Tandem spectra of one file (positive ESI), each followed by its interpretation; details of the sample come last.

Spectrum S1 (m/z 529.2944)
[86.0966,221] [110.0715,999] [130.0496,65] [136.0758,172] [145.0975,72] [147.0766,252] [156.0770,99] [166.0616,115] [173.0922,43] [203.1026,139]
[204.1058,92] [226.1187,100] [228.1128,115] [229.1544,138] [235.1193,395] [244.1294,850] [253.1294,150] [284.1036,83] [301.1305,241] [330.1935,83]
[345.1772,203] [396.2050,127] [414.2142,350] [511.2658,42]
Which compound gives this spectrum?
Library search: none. Formula: undetermined. By mass alone: 156.0770 C6H10N3O2+, 147.0766 C5H11N2O3+, 145.0975 C6H13N2O2+, 136.0758 C8H10NO+, 130.0496 C5H8NO3+, 110.0715 C5H8N3+, 86.0966 C5H12N+. Possible markers: 136.0758 (tyrosine immonium), 110.0715 (histidine immonium), 86.0966 (leucine or isoleucine immonium). RT = 99 s

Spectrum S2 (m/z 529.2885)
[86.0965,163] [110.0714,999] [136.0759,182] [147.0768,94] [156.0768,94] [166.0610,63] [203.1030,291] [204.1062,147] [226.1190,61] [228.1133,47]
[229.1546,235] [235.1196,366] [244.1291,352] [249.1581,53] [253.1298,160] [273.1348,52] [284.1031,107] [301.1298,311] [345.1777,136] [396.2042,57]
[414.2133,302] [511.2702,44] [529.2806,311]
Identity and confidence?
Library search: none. Formula: undetermined. By mass alone: 156.0768 C6H10N3O2+, 147.0768 C5H11N2O3+, 136.0759 C8H10NO+, 110.0714 C5H8N3+, 86.0965 C5H12N+. Possible markers: 136.0759 (tyrosine immonium), 110.0714 (histidine immonium), 86.0965 (leucine or isoleucine immonium). RT = 99 s

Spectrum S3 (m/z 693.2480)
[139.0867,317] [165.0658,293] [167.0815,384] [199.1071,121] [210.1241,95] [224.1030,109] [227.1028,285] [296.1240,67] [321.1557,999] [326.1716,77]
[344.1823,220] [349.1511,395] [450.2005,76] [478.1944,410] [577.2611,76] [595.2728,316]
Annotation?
Ion formula probably C26H42N6O14P+. Confidence 0.55. RT = 100 s.
Assigned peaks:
  m/z 595.2728 C26H39N6O10+ (loss of H3PO4)
  m/z 450.2005 C18H33N3O8P+
  m/z 349.1511 C16H21N4O5+
  m/z 326.1716 C15H24N3O5+
  m/z 296.1240 C13H18N3O5+
  m/z 224.1030 C10H14N3O3+
  m/z 210.1241 C10H16N3O2+
  m/z 139.0867 C7H11N2O+
Structure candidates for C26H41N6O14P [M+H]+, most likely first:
  CC(NC(=O)C1CCC(=O)N1)C(=O)NC(COP(=O)(O)O)C(=O)N1CCCC1C(=O)NC(CCC(=O)O)C(=O)NC(C(=O)O)C(C)C (in silico): 13%
  other: 87%

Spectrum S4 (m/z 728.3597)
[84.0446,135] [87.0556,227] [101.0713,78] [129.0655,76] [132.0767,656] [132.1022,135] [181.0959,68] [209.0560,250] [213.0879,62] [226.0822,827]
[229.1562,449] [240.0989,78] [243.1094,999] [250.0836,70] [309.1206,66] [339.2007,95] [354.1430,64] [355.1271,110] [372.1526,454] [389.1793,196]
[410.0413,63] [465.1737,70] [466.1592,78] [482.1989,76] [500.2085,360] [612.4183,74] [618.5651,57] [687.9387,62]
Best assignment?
Likely formula C30H49N9O12 ([M+H]+, ion C30H50N9O12+). Confidence 0.77. RT = 101 s.
Assigned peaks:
  m/z 500.2085 C16H32N6O12+•
  m/z 465.1737 C19H25N6O8+
  m/z 355.1271 C15H15N8O3+
  m/z 354.1430 C15H16N9O2+
  m/z 339.2007 C15H31O8+
  m/z 250.0836 C12H8N7+
  m/z 226.0822 C9H12N3O4+
  m/z 209.0560 C9H9N2O4+
  m/z 132.1022 C6H14NO2+
  m/z 132.0767 C4H10N3O2+
  m/z 129.0655 C5H9N2O2+
  m/z 101.0713 C4H9N2O+
  m/z 87.0556 C3H7N2O+
  m/z 84.0446 C4H6NO+

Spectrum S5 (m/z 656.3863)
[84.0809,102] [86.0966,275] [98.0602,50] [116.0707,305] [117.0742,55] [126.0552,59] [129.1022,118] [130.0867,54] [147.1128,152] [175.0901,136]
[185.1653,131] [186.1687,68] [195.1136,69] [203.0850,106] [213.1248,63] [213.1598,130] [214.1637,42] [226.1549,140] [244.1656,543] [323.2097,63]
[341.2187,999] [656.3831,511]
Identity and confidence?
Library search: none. Tentative formulas, best first: C31H54N5O10+ (85% of fragment height). By mass alone: 147.1128 C6H15N2O2+, 130.0867 C6H12NO2+, 129.1022 C6H13N2O+, 126.0552 C6H8NO2+, 116.0707 C5H10NO2+, 86.0966 C5H12N+, 84.0809 C5H10N+. Possible markers: 86.0966 (leucine or isoleucine immonium). RT = 101 s

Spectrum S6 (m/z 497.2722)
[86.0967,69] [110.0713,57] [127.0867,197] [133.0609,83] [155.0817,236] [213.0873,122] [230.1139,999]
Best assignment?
[M+H]+ of C22H36N6O7; a weak lead is CCC(C)C(NC(=O)C1CCCN1C(=O)CN)C(=O)N1CCCC1C(=O)NC(CC(N)=O)C(=O)O or something close to it. Confidence 0.52. RT = 101 s.
Assigned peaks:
  m/z 230.1139 C9H16N3O4+
  m/z 213.0873 C9H13N2O4+
  m/z 155.0817 C7H11N2O2+
  m/z 133.0609 C4H9N2O3+
  m/z 127.0867 C6H11N2O+
  m/z 110.0713 C5H8N3+
  m/z 86.0967 C5H12N+
Structure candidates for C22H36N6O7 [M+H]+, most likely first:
  CCC(C)C(NC(=O)C1CCCN1C(=O)CN)C(=O)N1CCCC1C(=O)NC(CC(N)=O)C(=O)O: 30%
  CC(C)CC(NC(=O)C1CCCN1C(=O)CN)C(=O)N1CCCC1C(=O)NC(CC(N)=O)C(=O)O (in silico): 10%
  other: 60%

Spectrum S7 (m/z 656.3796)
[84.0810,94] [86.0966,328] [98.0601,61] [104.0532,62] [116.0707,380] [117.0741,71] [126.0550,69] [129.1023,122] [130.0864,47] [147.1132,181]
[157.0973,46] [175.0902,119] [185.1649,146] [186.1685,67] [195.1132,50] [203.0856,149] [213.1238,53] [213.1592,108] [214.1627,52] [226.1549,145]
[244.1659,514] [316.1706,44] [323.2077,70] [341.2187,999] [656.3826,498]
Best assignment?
Ion formula probably C30H54N7O7S+. Confidence 0.67. RT = 101 s.
Assigned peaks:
  m/z 656.3826 C30H54N7O7S+ precursor
  m/z 341.2187 C16H29N4O4+
  m/z 244.1659 C11H22N3O3+
  m/z 226.1549 C11H20N3O2+
  m/z 213.1592 C11H21N2O2+
  m/z 213.1238 C10H17N2O3+
  m/z 195.1132 C10H15N2O2+
  m/z 185.1649 C10H21N2O+
  m/z 175.0902 C7H15N2OS+
  m/z 157.0973 C7H13N2O2+
  m/z 147.1132 C6H15N2O2+
  m/z 130.0864 C6H12NO2+
  m/z 129.1023 C6H13N2O+
  m/z 126.0550 C6H8NO2+
  m/z 116.0707 C5H10NO2+
  m/z 104.0532 C4H10NS+
  m/z 98.0601 C5H8NO+
  m/z 86.0966 C5H12N+
  m/z 84.0810 C5H10N+

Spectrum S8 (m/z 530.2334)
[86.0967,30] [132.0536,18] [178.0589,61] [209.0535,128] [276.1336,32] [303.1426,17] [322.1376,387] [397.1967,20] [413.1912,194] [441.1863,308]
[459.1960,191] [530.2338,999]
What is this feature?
Likely formula C22H33N7O7 ([M+Na]+, ion C22H33N7NaO7+). Class: Polypeptides. Another ion of the same compound would help confirm this. Confidence 0.90. RT = 103 s.
Assigned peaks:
  m/z 530.2338 C22H33N7NaO7+ precursor
  m/z 459.1960 C19H28N6NaO6+ (loss of C3H5NO)
  m/z 441.1863 C19H26N6NaO5+ (loss of C3H7NO2)
  m/z 413.1912 C18H26N6NaO4+
  m/z 322.1376 C13H21N3NaO5+
  m/z 209.0535 C7H10N2NaO4+
  m/z 178.0589 C6H9N3NaO2+
  m/z 132.0536 C5H7N3Na+
  m/z 86.0967 C5H12N+

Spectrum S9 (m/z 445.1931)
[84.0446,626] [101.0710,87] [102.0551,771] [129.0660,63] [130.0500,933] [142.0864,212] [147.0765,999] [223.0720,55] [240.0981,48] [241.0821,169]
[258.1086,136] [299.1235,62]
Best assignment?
Probably not a sample metabolite as such: magnesium adduct ion, MgC16H36NO9Cl+. Confidence 0.55. RT = 104 s

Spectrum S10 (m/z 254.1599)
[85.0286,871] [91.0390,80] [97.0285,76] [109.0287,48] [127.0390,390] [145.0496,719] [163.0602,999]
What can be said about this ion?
Likely formula C10H20O6 ([M+NH4]+, ion C10H24NO6+). Some main peaks are unassigned, so the spectrum may be mixed. RT = 105 s

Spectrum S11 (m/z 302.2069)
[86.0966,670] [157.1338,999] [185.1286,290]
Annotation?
[M+H]+ of C14H27N3O4; a weak lead is Ala-Ile-Val, CCC(C)C(NC(=O)C(C)N)C(=O)NC(C(=O)O)C(C)C or something close to it. Confidence 0.59. RT = 105 s.
Assigned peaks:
  m/z 185.1286 C9H17N2O2+
  m/z 157.1338 C8H17N2O+
  m/z 86.0966 C5H12N+
Structure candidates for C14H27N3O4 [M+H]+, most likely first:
  Ala-Ile-Val, CCC(C)C(NC(=O)C(C)N)C(=O)NC(C(=O)O)C(C)C: 59%
  Ala-Leu-Val, CC(C)CC(NC(=O)C(C)N)C(=O)NC(C(=O)O)C(C)C: 6%
  other: 35%

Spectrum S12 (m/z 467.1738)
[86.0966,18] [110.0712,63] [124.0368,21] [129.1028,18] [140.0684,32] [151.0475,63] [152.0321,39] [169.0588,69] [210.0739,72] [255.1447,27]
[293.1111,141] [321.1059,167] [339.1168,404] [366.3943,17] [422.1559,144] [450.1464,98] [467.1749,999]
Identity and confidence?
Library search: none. Formula: undetermined. Precursor loses NH3 to 450.1464. By mass alone: 110.0712 C5H8N3+. Possible markers: 110.0712 (histidine immonium). RT = 105 s

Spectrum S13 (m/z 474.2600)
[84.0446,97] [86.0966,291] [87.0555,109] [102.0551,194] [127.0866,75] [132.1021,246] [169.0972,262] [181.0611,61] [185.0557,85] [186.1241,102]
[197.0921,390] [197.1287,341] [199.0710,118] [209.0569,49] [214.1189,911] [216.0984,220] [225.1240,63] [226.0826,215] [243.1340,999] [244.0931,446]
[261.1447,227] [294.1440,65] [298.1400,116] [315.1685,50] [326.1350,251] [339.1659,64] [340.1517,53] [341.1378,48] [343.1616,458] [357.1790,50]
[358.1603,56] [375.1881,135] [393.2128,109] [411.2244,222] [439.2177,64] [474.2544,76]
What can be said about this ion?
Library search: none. Formula: undetermined. By mass alone: 169.0972 C8H13N2O2+, 132.1021 C6H14NO2+, 127.0866 C6H11N2O+, 102.0551 C4H8NO2+, 87.0555 C3H7N2O+, 86.0966 C5H12N+, 84.0446 C4H6NO+. Possible markers: 86.0966 (leucine or isoleucine immonium). RT = 105 s

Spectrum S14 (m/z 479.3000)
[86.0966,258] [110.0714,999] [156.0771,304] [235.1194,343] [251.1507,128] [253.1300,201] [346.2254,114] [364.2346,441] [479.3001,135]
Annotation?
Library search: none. Formula: undetermined. By mass alone: 156.0771 C6H10N3O2+, 110.0714 C5H8N3+, 86.0966 C5H12N+. Possible markers: 110.0714 (histidine immonium), 86.0966 (leucine or isoleucine immonium). RT = 106 s

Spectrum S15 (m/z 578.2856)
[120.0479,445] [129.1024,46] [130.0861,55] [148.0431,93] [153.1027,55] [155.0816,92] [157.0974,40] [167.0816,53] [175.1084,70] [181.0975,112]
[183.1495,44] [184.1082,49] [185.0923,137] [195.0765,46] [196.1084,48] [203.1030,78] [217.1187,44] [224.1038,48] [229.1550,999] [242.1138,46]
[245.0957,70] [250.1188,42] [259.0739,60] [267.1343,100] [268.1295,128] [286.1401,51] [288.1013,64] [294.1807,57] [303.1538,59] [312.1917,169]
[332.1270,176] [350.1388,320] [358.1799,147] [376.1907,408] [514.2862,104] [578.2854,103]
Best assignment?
Ion formula probably C24H44N5O9S+. Confidence 0.59. RT = 106 s.
Assigned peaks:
  m/z 578.2854 C24H44N5O9S+ precursor
  m/z 514.2862 C23H40N5O8+ (loss of CH4OS)
  m/z 376.1907 C16H30N3O5S+
  m/z 358.1799 C16H28N3O4S+
  m/z 350.1388 C13H24N3O6S+
  m/z 332.1270 C13H22N3O5S+
  m/z 312.1917 C15H26N3O4+
  m/z 294.1807 C15H24N3O3+
  m/z 286.1401 C12H20N3O5+
  m/z 268.1295 C12H18N3O4+
  m/z 267.1343 C13H19N2O4+
  m/z 250.1188 C12H16N3O3+
  m/z 242.1138 C10H16N3O4+
  m/z 229.1550 C11H21N2O3+
  m/z 224.1038 C10H14N3O3+
  m/z 217.1187 C9H17N2O4+
  m/z 203.1030 C8H15N2O4+
  m/z 196.1084 C9H14N3O2+
  m/z 195.0765 C9H11N2O3+
  m/z 185.0923 C8H13N2O3+
  m/z 184.1082 C8H14N3O2+
  m/z 183.1495 C10H19N2O+
  m/z 181.0975 C9H13N2O2+
  m/z 175.1084 C7H15N2O3+
  m/z 167.0816 C8H11N2O2+
  m/z 157.0974 C7H13N2O2+
  m/z 155.0816 C7H11N2O2+
  m/z 153.1027 C8H13N2O+
  m/z 148.0431 C5H10NO2S+
  m/z 130.0861 C6H12NO2+
  m/z 129.1024 C6H13N2O+
  m/z 120.0479 C4H10NOS+

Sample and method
MS platform: Q Exactive
Run type: medium control
Medium: LB agar
Dataset: Pseud Bac timecourse 2
